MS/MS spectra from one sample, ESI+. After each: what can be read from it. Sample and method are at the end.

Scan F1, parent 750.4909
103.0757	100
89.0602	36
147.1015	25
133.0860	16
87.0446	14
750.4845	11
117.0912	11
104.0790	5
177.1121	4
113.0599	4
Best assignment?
Ranked ion formulas (unconfirmed): C38H73NO11P+ (90% of fragment height). Small ions: 89.0602 C4H9O2+, 87.0446 C4H7O2+. Often a marker: 89.0602 (polyethylene glycol unit); isomers are possible. RT 244 s.

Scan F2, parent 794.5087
103.0758	100 <C5H11O2+>
89.0602	40 <C4H9O2+>
147.1015	28 <C7H15O3+>
133.0860	19
87.0446	15 <C4H7O2+>
794.5100	12 <precursor>
117.0913	11 <C6H13O2+>
104.0791	5
113.0599	4 <C6H9O2+>
177.1120	4 <C8H17O4+>
What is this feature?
Tentative composition C36H76NO17+. (p = 0.78). RT 247 s.
Candidates for C36H72O17 [M+NH4]+, with the chance of each: C=CCOCCOCCOCCOCCOCCOCCOCCOCCOCCOCCOCCOCCOCCOCCOCCOCCOC: 0.39; C=COCCCOCCOCCOCCOCCOCCOCCOCCOCCOCCOCCOCCOCCOCCOCCOCCOC: 0.06; something else: 0.55

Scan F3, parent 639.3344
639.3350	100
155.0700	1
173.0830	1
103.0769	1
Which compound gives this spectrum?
Composition C28H56KO13+; not identified further. This ion alone may not settle the call. RT 239 s.

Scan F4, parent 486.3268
103.0757	100 <C5H11O2+>
147.1015	28 <C7H15O3+>
89.0602	16 <C4H9O2+>
486.3267	9 <precursor>
133.0860	8
87.0445	7 <C4H7O2+>
117.0912	5 <C6H13O2+>
104.0791	5
Best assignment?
[M+NH4]+ of C22H44O10; best candidate, uncertain: C=CCOCCOCCOCCOCCOCCOCCOCCOCCOCCOC. Class: Organooxygen compounds. (p = 0.60). RT 234 s.
Candidates for C22H44O10 [M+NH4]+, with the chance of each: C=CCOCCOCCOCCOCCOCCOCCOCCOCCOCCOC: 0.60; something else: 0.40

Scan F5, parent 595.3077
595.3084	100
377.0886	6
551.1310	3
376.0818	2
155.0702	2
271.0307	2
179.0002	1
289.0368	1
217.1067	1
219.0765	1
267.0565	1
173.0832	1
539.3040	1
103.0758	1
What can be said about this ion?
Composition C26H52KO12+; not identified further. This ion alone may not settle the call. RT 236 s.

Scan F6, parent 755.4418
755.4395	100 <precursor>
697.3976	3 <C31H62NaO15+ (C3H6O lost)>
271.1512	2 <C12H24NaO5+>
653.3713	1 <C29H58NaO14+>
477.2668	1 <C21H42NaO10+>
301.1617	1 <C13H26NaO6+>
111.0433	1
213.1096	1 <C9H18NaO4+>
257.1399	1 <C13H21O5+>
565.3192	1 <C25H50NaO12+>
698.4005	1
185.0783	1 <C7H14NaO4+>
389.2141	1
199.0941	1 <C8H16NaO4+>
What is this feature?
Likely formula C34H68O16 ([M+Na]+, ion C34H68NaO16+). (p = 0.71). RT 244 s.
Candidates for C34H68O16 [M+Na]+, with the chance of each: C=CCOCCOCCOCCOCCOCCOCCOCCOCCOCCOCCOCCOCCOCCOCCOCCOC: 0.41; C=COCCCOCCOCCOCCOCCOCCOCCOCCOCCOCCOCCOCCOCCOCCOCCOC: 0.03; something else: 0.56

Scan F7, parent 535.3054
535.3074	100 <precursor>
103.0757	40 <C5H11O2+>
89.0602	16 <C4H9O2+>
147.1014	12 <C7H15O3+>
133.0859	11
495.2766	5 <C21H44NaO11+ (C3H4 lost)>
451.2517	4 <C19H40NaO10+ (C5H8O lost)>
104.0790	3
177.1116	3 <C8H17O4+>
87.0445	3 <C4H7O2+>
117.0912	2 <C6H13O2+>
195.1102	2
407.2255	2 <C17H36NaO9+>
173.0972	2 <C12H13O+>
Annotation?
Tentative composition C24H48NaO11+. (p = 0.55). RT 237 s.

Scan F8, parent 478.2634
433.2066	100 <C20H33O10+ (C2H7N lost)>
155.0702	64
217.1070	15 <C10H17O5+>
173.0808	15 <C8H13O4+>
389.1801	11 <C18H29O9+ (C4H11NO lost)>
111.0443	7 <C6H7O2+>
478.2645	7 <precursor>
Annotation?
Tentative composition C22H40NO10+. This ion alone may not settle the call. (p = 0.64). RT 242 s.

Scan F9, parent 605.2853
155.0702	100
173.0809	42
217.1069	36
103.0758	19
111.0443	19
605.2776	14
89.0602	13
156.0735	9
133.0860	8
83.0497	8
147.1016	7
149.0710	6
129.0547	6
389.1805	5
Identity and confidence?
Small ions: 89.0602 C4H9O2+, 83.0497 C5H7O+. RT 247 s.

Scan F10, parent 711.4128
711.4132	100 <precursor>
653.3711	3 <C29H58NaO14+ (C3H6O lost)>
609.3442	2 <C27H54NaO13+>
185.0782	1 <C7H14NaO4+>
257.1359	1 <C11H22NaO5+>
271.1559	1 <C14H23O5+>
111.0419	1 <C4H8NaO2+>
625.3398	1 <C27H54NaO14+ (C5H10O lost)>
433.2419	1 <C19H38NaO9+>
213.1096	1 <C9H18NaO4+>
654.3749	1
141.0523	1 <C5H10NaO3+>
521.2927	1 <C23H46NaO11+>
301.1616	1 <C13H26NaO6+>
What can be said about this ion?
Tentative composition C32H64NaO15+. (p = 0.65). RT 242 s.
Candidates for C32H64O15 [M+Na]+, with the chance of each: C=CCOCCOCCOCCOCCOCCOCCOCCOCCOCCOCCOCCOCCOCCOCCOC: 0.23; something else: 0.77

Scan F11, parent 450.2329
155.0701	100
433.2065	80 <C20H33O10+ (NH3 lost)>
236.0802	26
434.2098	23
173.0807	22 <C8H13O4+>
217.1068	17 <C10H17O5+>
111.0443	14 <C6H7O2+>
389.1801	10 <C18H29O9+ (C2H7NO lost)>
156.0734	10
83.0496	4 <C5H7O+>
Best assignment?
Likely 1,4,7,14,17,20-hexaoxacyclohexacosane-8,13,21,26-tetrone, O=C1CCCCC(=O)OCCOCCOC(=O)CCCCC(=O)OCCOCCO1 (C20H32O10, [M+NH4]+). Class: Carboxylic acids and derivatives. (p = 0.74). RT 241 s.
Candidates for C20H32O10 [M+NH4]+, with the chance of each: 1,4,7,14,17,20-hexaoxacyclohexacosane-8,13,21,26-tetrone, O=C1CCCCC(=O)OCCOCCOC(=O)CCCCC(=O)OCCOCCO1: 0.74; something else: 0.26

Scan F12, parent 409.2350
155.0702	100
173.0809	62 <C8H13O4+>
219.0763	61 <C11H11N2O3+>
193.0608	55 <C9H9N2O3+>
217.1071	37 <C10H17O5+>
83.0861	37 <C6H11+>
193.0971	25 <C10H13N2O2+>
251.1027	24 <C12H15N2O4+>
237.0868	21 <C11H13N2O4+>
111.0457	20
211.0713	20 <C9H11N2O4+>
149.0710	17 <C8H9N2O+>
103.0757	16 <C5H11O2+>
175.0503	16 <C9H7N2O2+>
Which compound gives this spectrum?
Tentative composition C21H33N2O6+. (p = 0.52). RT 239 s.

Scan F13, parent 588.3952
103.0757	100 <C5H11O2+>
147.1015	47 <C7H15O3+>
129.0911	39 <C7H13O2+>
87.0446	38 <C4H7O2+>
85.0653	25 <C5H9O+>
173.1172	24 <C9H17O3+>
89.0602	15 <C4H9O2+>
133.0860	9
117.0912	7 <C6H13O2+>
104.0790	6
131.1066	5 <C7H15O2+>
191.1277	4 <C9H19O4+>
Annotation?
Likely formula C27H54O12 ([M+NH4]+, ion C27H58NO12+). (p = 0.88). RT 247 s.

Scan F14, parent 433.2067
155.0701	100
433.2065	34 <precursor>
173.0808	21 <C8H13O4+>
111.0443	17 <C6H7O2+>
217.1068	16 <C10H17O5+>
156.0735	10
389.1802	9 <C18H29O9+ (C2H4O lost)>
83.0497	7 <C5H7O+>
127.0754	5 <C7H11O2+>
What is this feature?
[M+H]+ of C20H32O10; best candidate, uncertain: 1,4,7,14,17,20-hexaoxacyclohexacosane-8,13,21,26-tetrone, O=C1CCCCC(=O)OCCOCCOC(=O)CCCCC(=O)OCCOCCO1. Class: Carboxylic acids and derivatives. (p = 0.67). RT 242 s.
Candidates for C20H32O10 [M+H]+, with the chance of each: 1,4,7,14,17,20-hexaoxacyclohexacosane-8,13,21,26-tetrone, O=C1CCCCC(=O)OCCOCCOC(=O)CCCCC(=O)OCCOCCO1: 0.67; something else: 0.33

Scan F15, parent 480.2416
155.0702	100
433.2066	61 <C20H33O10+ (CH5NO lost)>
173.0808	23 <C8H13O4+>
434.2098	17
217.1069	17 <C10H17O5+>
156.0735	16
266.0796	15
111.0443	14 <C6H7O2+>
389.1802	8 <C18H29O9+ (C3H9NO2 lost)>
83.0497	6 <C5H7O+>
205.0156	5
157.0750	5
What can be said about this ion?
Tentative composition C21H38NO11+. (p = 0.60). RT 247 s.

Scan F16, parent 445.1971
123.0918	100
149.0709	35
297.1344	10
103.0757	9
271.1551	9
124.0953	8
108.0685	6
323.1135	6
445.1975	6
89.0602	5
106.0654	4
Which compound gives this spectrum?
Ranked ion formulas (unconfirmed): C23H29N2O7+ (88% of fragment height). If right, neutral C23H28N2O7, [M+H]+. Assuming C23H29N2O7+: fragments: 323.1135 C16H19O7+, 297.1344 C15H21O6+, 271.1551 C14H23O5+, 149.0709 C8H9N2O+, 123.0918 C7H11N2+, 106.0654 C7H8N+, 103.0757 C5H11O2+, 89.0602 C4H9O2+. RT 238 s.

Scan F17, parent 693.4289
103.0758	100 <C5H11O2+>
89.0602	97 <C4H9O2+>
133.0860	58
147.1016	30 <C7H15O3+>
87.0446	19 <C4H7O2+>
177.1122	12 <C8H17O4+>
193.0971	11
533.3068	6
117.0912	6 <C6H13O2+>
104.0791	6
219.0765	6
131.0705	4 <C6H11O3+>
What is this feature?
Likely formula C31H64O16 ([M+H]+, ion C31H65O16+). (p = 0.74). RT 247 s.
Candidates for C31H64O16 [M+H]+, with the chance of each: COCCOCCOCCOCCOCCOCCOCCOCCOCCOCCOCCOCCOCCOCCOCCO: 0.42; something else: 0.58

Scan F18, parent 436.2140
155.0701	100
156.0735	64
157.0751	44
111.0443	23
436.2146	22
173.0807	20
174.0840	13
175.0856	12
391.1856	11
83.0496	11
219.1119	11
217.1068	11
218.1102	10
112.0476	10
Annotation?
Reads as magnesium adduct ion (MgC16H34N3O9+). (p = 0.76). RT 242 s.

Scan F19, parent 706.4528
103.0757	100 <C5H11O2+>
89.0602	28 <C4H9O2+>
147.1015	28 <C7H15O3+>
133.0859	14
706.4579	12 <precursor>
87.0446	11 <C4H7O2+>
117.0912	10 <C6H13O2+>
104.0790	5
Which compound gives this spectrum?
Tentative composition C32H68NO15+. (p = 0.78). RT 242 s.
Candidates for C32H64O15 [M+NH4]+, with the chance of each: C=CCOCCOCCOCCOCCOCCOCCOCCOCCOCCOCCOCCOCCOCCOCCOC: 0.30; COCCOCCOCCOCCOCCOCCOCCOCCOCCOCCOCCOCCOCCOC1CCCCO1 (in silico): 0.03; C=C(C)OCCOCCOCCOCCOCCOCCOCCOCCOCCOCCOCCOCCOCCOCCOC (in silico): 0.03; something else: 0.64

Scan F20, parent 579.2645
173.0807	100 <C8H13O4+>
155.0701	90
217.1068	79 <C10H17O5+>
111.0443	27 <C6H7O2+>
433.2065	24 <C20H33O10+>
389.1800	17 <C18H29O9+>
218.1102	10
174.0841	10
156.0734	9
129.0547	7 <C6H9O3+>
434.2097	7
345.1539	6 <C16H25O8+>
101.0600	5 <C5H9O2+>
83.0496	5 <C5H7O+>
What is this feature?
Likely formula C26H42O14 ([M+H]+, ion C26H43O14+). (p = 0.72). RT 244 s.
Candidates for C26H42O14 [M+H]+, with the chance of each: O=C(O)CCCCC(=O)OCCOCCOC(=O)CCCCC(=O)OCCOCCOC(=O)CCCCC(=O)O (in silico): 0.18; something else: 0.82

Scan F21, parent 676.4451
103.0758	100 <C5H11O2+>
147.1015	45 <C7H15O3+>
87.0446	42 <C4H7O2+>
129.0911	41 <C7H13O2+>
85.0654	26 <C5H9O+>
173.1172	19 <C9H17O3+>
89.0602	17 <C4H9O2+>
133.0860	10
117.0912	9 <C6H13O2+>
104.0791	6
131.1066	5 <C7H15O2+>
Best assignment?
Likely formula C31H62O14 ([M+NH4]+, ion C31H66NO14+). (p = 0.89). RT 249 s.

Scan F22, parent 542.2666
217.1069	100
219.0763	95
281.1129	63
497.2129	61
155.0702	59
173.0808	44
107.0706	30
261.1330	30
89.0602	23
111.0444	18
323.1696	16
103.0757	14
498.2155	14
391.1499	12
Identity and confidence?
Small ions: 107.0706 C4H11O3+, 89.0602 C4H9O2+. Often a marker: 89.0602 (polyethylene glycol unit); isomers are possible. RT 239 s.

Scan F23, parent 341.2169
103.0757	100 <C5H11O2+>
89.0602	73 <C4H9O2+>
133.0859	36
147.1015	24 <C7H15O3+>
177.1120	7 <C8H17O4+>
104.0791	6
155.0700	6
163.0277	5
219.0765	5
273.0640	4
Best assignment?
[M+H]+ of C15H32O8; a weak lead is COCCOCCOCCOCCOCCOCCOCCO or something close to it. Class: Organooxygen compounds. (p = 0.52). RT 237 s.
Candidates for C15H32O8 [M+H]+, with the chance of each: COCCOCCOCCOCCOCCOCCOCCO: 0.49; something else: 0.51

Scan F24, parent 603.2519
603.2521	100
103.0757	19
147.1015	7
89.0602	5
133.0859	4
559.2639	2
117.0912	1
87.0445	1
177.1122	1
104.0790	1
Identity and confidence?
Ranked ion formulas (unconfirmed): C24H43O17+ (86% of fragment height). Small ions: 89.0602 C4H9O2+, 87.0445 C4H7O2+. Often a marker: 89.0602 (polyethylene glycol unit); isomers are possible. RT 234 s.

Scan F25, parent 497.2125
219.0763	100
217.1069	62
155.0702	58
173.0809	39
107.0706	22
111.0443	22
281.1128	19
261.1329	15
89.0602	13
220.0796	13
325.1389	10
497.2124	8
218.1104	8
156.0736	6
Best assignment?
Reads as magnesium adduct ion (MgC17H37N4O9S+). (p = 0.82). RT 241 s.

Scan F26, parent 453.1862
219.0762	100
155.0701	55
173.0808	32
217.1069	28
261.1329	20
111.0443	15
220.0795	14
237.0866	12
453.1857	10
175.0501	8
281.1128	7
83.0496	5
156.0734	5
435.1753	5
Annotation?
Ranked ion formulas (unconfirmed): C21H29N2O9+ (91% of fragment height). If right, neutral C21H28N2O9, [M+H]+. Assuming C21H29N2O9+: assigned ions: 435.1753 C21H27N2O8+, 281.1128 C13H17N2O5+, 261.1329 C12H21O6+, 237.0866 C11H13N2O4+, 219.0762 C11H11N2O3+, 217.1069 C10H17O5+, 175.0501 C9H7N2O2+, 173.0808 C8H13O4+, 111.0443 C6H7O2+, 83.0496 C5H7O+. RT 238 s.

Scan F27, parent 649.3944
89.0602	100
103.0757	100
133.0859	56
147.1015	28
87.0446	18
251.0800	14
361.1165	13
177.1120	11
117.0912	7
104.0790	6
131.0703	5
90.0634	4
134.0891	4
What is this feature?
Small ions: 89.0602 C4H9O2+, 87.0446 C4H7O2+. Often a marker: 89.0602 (polyethylene glycol unit); isomers are possible. RT 241 s.

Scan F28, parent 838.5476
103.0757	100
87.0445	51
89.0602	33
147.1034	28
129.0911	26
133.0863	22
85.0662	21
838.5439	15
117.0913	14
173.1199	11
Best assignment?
Small ions: 89.0602 C4H9O2+, 87.0445 C4H7O2+. Often a marker: 89.0602 (polyethylene glycol unit); isomers are possible. RT 233 s.

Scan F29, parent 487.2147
487.2146	100 <precursor>
103.0757	23 <C5H11O2+>
147.1015	9 <C7H15O3+>
89.0602	7 <C4H9O2+>
133.0859	5
177.1119	2 <C8H17O4+>
87.0445	2 <C4H7O2+>
104.0789	1
117.0911	1 <C6H13O2+>
Best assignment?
Likely formula C21H36O11 ([M+Na]+, ion C21H36NaO11+). This ion alone may not settle the call. (p = 0.89). RT 235 s.

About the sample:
Organism: Homo sapiens
MS platform: Q Exactive
Preparation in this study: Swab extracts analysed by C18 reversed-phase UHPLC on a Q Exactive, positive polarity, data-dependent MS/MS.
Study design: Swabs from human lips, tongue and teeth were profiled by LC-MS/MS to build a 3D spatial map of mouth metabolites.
Method: C18 RP-UHPLC, Q Exactive, positive mode
Material: mouth swab
Title: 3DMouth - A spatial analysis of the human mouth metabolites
Tags: Human, Swab, Mouth, Teeth
